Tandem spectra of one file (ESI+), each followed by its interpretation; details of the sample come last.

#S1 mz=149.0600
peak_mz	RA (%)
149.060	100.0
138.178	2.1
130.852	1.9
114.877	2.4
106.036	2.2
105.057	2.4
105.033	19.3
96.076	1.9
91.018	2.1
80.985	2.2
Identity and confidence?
Ion C9H9O2+, likely [M+H]+ of C9H8O2; structure open. (p = 0.83). Retention time: 363 s.
Peaks: 105.033 C7H5O+ loss of C2H4O; 149.060 C9H9O2+ (precursor)
Possible structures for C9H8O2 [M+H]+ (probability): Cinnamic acid, O=C(O)C=Cc1ccccc1 (0.44); Vinyl benzoate, C=COC(=O)c1ccccc1 (0.13); not listed (0.43)

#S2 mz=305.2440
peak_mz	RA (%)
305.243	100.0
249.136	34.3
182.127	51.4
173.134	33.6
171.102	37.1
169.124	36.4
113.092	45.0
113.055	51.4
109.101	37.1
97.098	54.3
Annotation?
Small ions: 109.101 C8H13+. No formula scored well. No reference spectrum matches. Retention time: 472 s.

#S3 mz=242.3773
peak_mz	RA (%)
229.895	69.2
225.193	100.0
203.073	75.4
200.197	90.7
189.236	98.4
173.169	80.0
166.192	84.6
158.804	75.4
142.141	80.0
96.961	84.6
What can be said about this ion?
No formula scored well. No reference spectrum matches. Retention time: 575 s.

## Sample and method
Organism: Homo sapiens
Acquired on: maXis
Preparation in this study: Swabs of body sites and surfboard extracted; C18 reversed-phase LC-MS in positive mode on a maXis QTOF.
This injection: material: surfboard surface swab; method: C18 reversed phase, positive mode, maXis
Data set: Surferbiome Ireland
